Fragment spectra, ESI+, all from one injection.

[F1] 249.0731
199.0364:49 203.0675:12[C10H12NaO3+ (CH2O2 lost)] 213.0520:9 213.1284:6 231.0625:100[C11H12NaO4+ (H2O lost)] 231.1382:4 249.0731:23[C11H14NaO5+ (precursor)]
What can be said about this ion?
Tentatively Genipin, COC(=O)C1=COC(O)C2C(CO)=CCC12 (C11H14O5, [M+Na]+). Likely class: Prenol lipids. Elutes at 3.8 min.
Candidates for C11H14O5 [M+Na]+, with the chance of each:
  0.58 Genipin, COC(=O)C1=COC(O)C2C(CO)=CCC12
  0.07 COC(=O)C1=C2CCC(C)=C2C(O)OC1O
  0.35 other

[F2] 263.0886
199.0365:47 203.0680:9[C10H12NaO3+ (C2H4O2 lost)] 213.0521:8 231.0626:100[C11H12NaO4+ (CH4O lost)] 245.0782:7[C12H14NaO4+ (H2O lost)] 263.0884:16[C12H16NaO5+ (precursor)]
What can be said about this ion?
Likely formula C12H16O5 ([M+Na]+, ion C12H16NaO5+). A better scan would help confirm this. Elutes at 3.9 min.

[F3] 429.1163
147.0446:21[C9H7O2+] 159.0440:41[C10H7O2+] 161.0233:44[C9H5O3+] 163.0400:12[C9H7O3+] 173.0236:29 175.0402:22[C10H7O3+] 177.0555:19[C10H9O3+] 189.0546:47[C11H9O3+] 191.0351:15[C10H7O4+] 191.0703:93[C11H11O3+] 192.0394:28[C8H9NaO4+•] 193.0497:72[C10H9O4+] 205.0494:100[C11H9O4+] 207.0643:33 217.0470:23[C10H10NaO4+] 219.0655:11[C12H11O4+] 221.0454:12[C11H9O5+] 247.0768:13[C17H11O2+] 263.0689:26[C15H12NaO3+] 277.0860:12[C18H13O3+] 281.0822:13[C17H13O4+] 291.0648:37 305.0822:14[C19H13O4+] 309.0776:13 319.0592:38 323.0930:14[C19H15O5+] 333.0781:20 337.0726:28 347.0561:16 351.0861:37 365.0672:15 369.0995:17 379.0812:51 393.0990:12 397.0870:26 411.1075:32
What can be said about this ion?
Ion formula probably C20H22NaO9+. A better scan would help confirm this. Elutes at 3.9 min.

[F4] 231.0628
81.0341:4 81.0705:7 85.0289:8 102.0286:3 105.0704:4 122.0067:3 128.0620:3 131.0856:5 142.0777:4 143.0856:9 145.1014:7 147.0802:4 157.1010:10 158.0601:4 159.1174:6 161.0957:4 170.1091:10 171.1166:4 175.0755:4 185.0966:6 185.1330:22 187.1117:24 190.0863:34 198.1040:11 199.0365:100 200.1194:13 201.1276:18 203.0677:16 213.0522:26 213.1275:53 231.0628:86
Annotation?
Ion formula probably C11H12NaO4+. A better scan would help confirm this. Elutes at 3.9 min.

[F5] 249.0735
81.0706:4 199.0365:52 203.0677:11[C10H12NaO3+ (CH2O2 lost)] 203.1437:3 213.0521:8 231.0627:100[C11H12NaO4+ (H2O lost)] 231.1375:5 249.0732:24[C11H14NaO5+ (precursor)]
Annotation?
Tentatively Genipin, COC(=O)C1=COC(O)C2C(CO)=CCC12 (C11H14O5, [M+Na]+). Likely class: Prenol lipids. Elutes at 3.9 min.
Candidates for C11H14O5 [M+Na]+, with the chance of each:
  0.57 Genipin, COC(=O)C1=COC(O)C2C(CO)=CCC12
  0.07 COC(=O)C1=C2CCC(C)=C2C(O)OC1O
  0.36 other

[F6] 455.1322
197.0208:9[C10H6NaO3+] 198.0287:24[C10H7NaO3+•] 199.0367:14[C10H8NaO3+] 201.0529:3[C10H10NaO3+] 202.0596:9[C10H11NaO3+•] 203.0684:3[C10H12NaO3+] 229.0471:47[C11H10NaO4+] 230.0547:65[C11H11NaO4+•] 231.0630:22[C11H12NaO4+] 247.0572:7 248.0655:6 248.0917:4 249.0742:2 249.0950:5 261.1830:3 333.1103:3[C19H18NaO4+] 345.0735:3 361.1043:4 373.0670:10 377.0989:15 381.1288:5 405.0940:61 409.1260:35[C21H22NaO7+ (CH2O2 lost)] 419.1098:3 419.2035:2 423.1071:12[C21H20NaO8+ (CH4O lost)] 437.1202:46 437.2159:2 455.1317:100[C22H24NaO9+ (precursor)]
Best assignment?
Ion formula probably C22H24NaO9+. Another ion of the same compound would help confirm this. Elutes at 4.0 min.

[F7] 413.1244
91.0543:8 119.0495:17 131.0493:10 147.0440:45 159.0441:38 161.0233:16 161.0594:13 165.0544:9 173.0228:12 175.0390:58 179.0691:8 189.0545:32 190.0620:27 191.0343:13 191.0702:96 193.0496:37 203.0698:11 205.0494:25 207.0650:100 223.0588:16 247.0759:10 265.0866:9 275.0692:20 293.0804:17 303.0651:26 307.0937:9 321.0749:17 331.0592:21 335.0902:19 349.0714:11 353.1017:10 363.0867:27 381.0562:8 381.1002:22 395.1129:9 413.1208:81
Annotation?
The ion at 207.0650 would be the monomer if this is a proton-bound dimer. Mass differences fit CH4O to 381.1002. Formula candidates: C23H17N4O4+, score 0.81. Assuming C23H17N4O4+: fragment formulas: 381.1002 C22H13N4O3+, 303.0651 C19H11O4+, 265.0866 C17H13O3+, 247.0759 C17H11O2+, 207.0650 C11H11O4+, 205.0494 C11H9O4+, 193.0496 C10H9O4+, 191.0702 C11H11O3+, 191.0343 C10H7O4+, 190.0620 C9H8N3O2+, 189.0545 C11H9O3+, 175.0390 C10H7O3+, 165.0544 C9H9O3+, 161.0594 C10H9O2+, 161.0233 C9H5O3+, 159.0441 C10H7O2+, 147.0440 C9H7O2+, 131.0493 C9H7O+, 119.0495 C8H7O+, 91.0543 C7H7+. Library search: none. Elutes at 4.0 min.

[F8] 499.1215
145.1011:1 159.1169:2[C12H15+] 173.1330:2[C13H17+] 201.1644:2[C15H21+] 217.0841:3[C11H14NaO3+] 229.0471:3[C11H10NaO4+] 231.0264:3[C10H8NaO5+] 231.0628:8[C11H12NaO4+] 233.0416:1 243.0268:2[C11H8NaO5+] 244.0353:1 251.1629:1 257.0420:5[C12H10NaO5+] 261.0376:33[C11H10NaO6+] 261.0738:36[C12H14NaO5+] 272.0641:3 275.0520:1 393.1316:1 405.0959:1 411.1425:2[C21H24NaO7+ (C2O4 lost)] 421.0896:2[C21H18NaO8+ (C2H6O3 lost)] 423.1053:2[C21H20NaO8+ (C2H4O3 lost)] 435.0688:2 437.1207:3[C22H22NaO8+ (CH2O3 lost)] 449.0836:4 453.1156:2[C22H22NaO9+ (CH2O2 lost)] 455.1299:3 455.2267:2 467.0945:19 481.1118:7[C23H22NaO10+ (H2O lost)] 499.1210:100[C23H24NaO11+ (precursor)]
Best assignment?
Ion formula probably C23H24NaO11+. Elutes at 4.0 min.

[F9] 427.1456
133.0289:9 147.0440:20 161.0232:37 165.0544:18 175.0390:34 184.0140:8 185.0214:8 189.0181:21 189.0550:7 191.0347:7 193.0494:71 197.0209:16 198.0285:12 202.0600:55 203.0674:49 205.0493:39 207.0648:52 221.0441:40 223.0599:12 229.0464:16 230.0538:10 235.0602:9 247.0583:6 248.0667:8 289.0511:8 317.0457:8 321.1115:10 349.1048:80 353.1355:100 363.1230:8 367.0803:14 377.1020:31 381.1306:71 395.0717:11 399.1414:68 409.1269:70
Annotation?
Reads as metal adduct ion. Elutes at 4.0 min.

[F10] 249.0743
81.0705:8[C6H9+] 84.9602:4 85.0290:4[C4H5O2+] 95.0859:3 109.0286:4 125.9865:4 127.0391:6[C6H7O3+] 145.1013:5 157.1011:3 161.0963:5 173.0962:4 175.1121:4 185.1324:4 189.1279:6 193.1219:3 198.1036:6 199.0365:52 203.0677:9[C10H12NaO3+ (CH2O2 lost)] 203.1430:14 208.0695:4 213.0526:11 213.1273:20 231.0626:100[C11H12NaO4+ (H2O lost)] 231.1378:21 249.0734:18[C11H14NaO5+ (precursor)]
Best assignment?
Tentatively Genipin, COC(=O)C1=COC(O)C2C(CO)=CCC12 (C11H14O5, [M+Na]+). Elutes at 4.1 min.
Candidates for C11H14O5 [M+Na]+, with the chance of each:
  0.57 Genipin, COC(=O)C1=COC(O)C2C(CO)=CCC12
  0.05 COC(=O)C1=C2CCC(C)=C2C(O)OC1O
  0.38 other

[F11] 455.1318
197.0208:20[C10H6NaO3+] 198.0285:25[C10H7NaO3+•] 199.0369:13[C10H8NaO3+] 202.0598:6 229.0469:100[C11H10NaO4+] 230.0541:24 231.0639:23[C11H12NaO4+] 247.0568:8 248.0640:5 276.0757:3 345.0723:5 373.0677:22 377.0990:15 381.1294:3 405.0941:36 409.1261:8[C21H22NaO7+ (CH2O2 lost)] 419.1095:3 423.1051:26[C21H20NaO8+ (CH4O lost)] 437.1203:40 455.1319:43[C22H24NaO9+ (precursor)]
What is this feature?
Ion formula probably C22H24NaO9+. Elutes at 4.1 min.

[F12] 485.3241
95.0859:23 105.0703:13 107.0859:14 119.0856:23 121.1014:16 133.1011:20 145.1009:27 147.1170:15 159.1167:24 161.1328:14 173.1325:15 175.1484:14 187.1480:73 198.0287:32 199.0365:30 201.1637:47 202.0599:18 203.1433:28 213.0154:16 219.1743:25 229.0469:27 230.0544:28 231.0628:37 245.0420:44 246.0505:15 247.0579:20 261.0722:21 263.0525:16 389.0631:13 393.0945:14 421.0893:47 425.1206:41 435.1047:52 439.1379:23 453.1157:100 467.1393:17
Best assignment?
Ion formula probably C30H45O5+. A better scan would help confirm this. Elutes at 4.1 min.

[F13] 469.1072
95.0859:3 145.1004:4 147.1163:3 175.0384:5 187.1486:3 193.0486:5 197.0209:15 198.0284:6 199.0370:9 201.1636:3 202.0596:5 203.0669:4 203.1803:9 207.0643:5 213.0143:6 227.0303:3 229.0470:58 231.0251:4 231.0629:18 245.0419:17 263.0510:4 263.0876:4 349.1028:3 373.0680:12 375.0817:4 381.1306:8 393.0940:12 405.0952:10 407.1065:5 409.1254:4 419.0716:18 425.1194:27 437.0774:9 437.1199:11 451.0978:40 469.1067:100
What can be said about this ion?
Mass differences fit H2O to 451.0978, CO2 to 425.1194. Formula candidates: C18H26N2NaO7S2+, score 0.75. Top candidate: [M+Na]+ of C18H26N2O7S2. Assuming C18H26N2NaO7S2+: assigned ions: 451.0978 C18H24N2NaO6S2+, 425.1194 C17H26N2NaO5S2+, 393.0940 C18H21N2O4S2+, 375.0817 C16H20N2NaO3S2+, 373.0680 C18H17N2O3S2+, 349.1028 C15H22N2NaO2S2+, 213.0143 C7H5N2O6+, 203.1803 C15H23+, 201.1636 C15H21+, 187.1486 C14H19+, 147.1163 C11H15+, 95.0859 C7H11+. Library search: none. Elutes at 4.1 min.

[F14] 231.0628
81.0339:11[C5H5O+] 81.0706:5[C6H9+] 85.0289:8[C4H5O2+] 97.0287:6[C5H5O2+] 109.0288:8[C6H5O2+] 129.0697:6[C10H9+] 143.0856:5 145.1008:7 147.0808:8[C10H11O+ (CHNaO3 lost)] 157.1017:7 185.1322:9 199.0364:95[C10H8NaO3+ (CH4O lost)] 201.1279:6 203.0687:18[C10H12NaO3+ (CO lost)] 213.0521:24[C11H10NaO3+ (H2O lost)] 213.1273:21 231.0630:100[C11H12NaO4+ (precursor)]
What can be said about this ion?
Likely formula C11H12O4 ([M+Na]+, ion C11H12NaO4+). A better scan would help confirm this. Elutes at 4.1 min.

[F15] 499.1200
137.0598:10[C8H9O2+] 202.0598:29[C10H11NaO3+•] 203.0679:16[C10H12NaO3+] 214.0601:11[C11H11NaO3+•] 215.1429:9[C15H19O+] 217.0469:46[C10H10NaO4+] 217.0822:10 218.0549:30[C10H11NaO4+•] 229.0114:15[C10H6NaO5+] 229.0473:13[C11H10NaO4+] 230.0193:9[C10H7NaO5+•] 231.0636:20[C11H12NaO4+] 233.0404:24 243.0265:16[C11H8NaO5+] 244.0350:11[C11H9NaO5+•] 245.0425:10[C11H10NaO5+] 246.0502:12[C11H11NaO5+•] 257.0410:8 261.0372:48[C11H10NaO6+] 261.0736:79[C12H14NaO5+] 263.0529:33[C11H12NaO6+] 263.0888:12[C12H16NaO5+] 276.0603:9[C12H13NaO6+•] 289.0682:13[C13H14NaO6+] 391.0789:16[C20H16NaO7+] 393.1300:9 405.0945:33[C21H18NaO7+ (C2H6O4 lost)] 417.0575:11 423.1068:44[C21H20NaO8+ (C2H4O3 lost)] 435.0659:23 437.1194:30 449.0825:17 455.1321:28[C22H24NaO9+ (CO2 lost)] 467.0933:47 481.1141:9 499.1195:100[C23H24NaO11+ (precursor)]
What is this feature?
Ion formula probably C23H24NaO11+. Elutes at 4.1 min.

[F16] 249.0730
81.0705:4[C6H9+] 84.9601:4 199.0365:51 203.0678:9[C10H12NaO3+ (CH2O2 lost)] 213.0521:9 213.1272:3 231.0627:100[C11H12NaO4+ (H2O lost)] 249.0734:16[C11H14NaO5+ (precursor)]
Best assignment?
Tentatively Genipin, COC(=O)C1=COC(O)C2C(CO)=CCC12 (C11H14O5, [M+Na]+). Likely class: Prenol lipids. Elutes at 4.2 min.
Candidates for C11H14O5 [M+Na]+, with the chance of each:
  0.58 Genipin, COC(=O)C1=COC(O)C2C(CO)=CCC12
  0.07 COC(=O)C1=C2CCC(C)=C2C(O)OC1O
  0.35 other

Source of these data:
Organism or sample type: Stachytarpheta cayennensis
MS platform: Q Exactive
Preparation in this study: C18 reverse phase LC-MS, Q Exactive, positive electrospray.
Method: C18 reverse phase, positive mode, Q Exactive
Latitude and longitude as deposited: 21.63 N, 158.04 W
Material: plant
Extract: methanol-water (4:1)
Data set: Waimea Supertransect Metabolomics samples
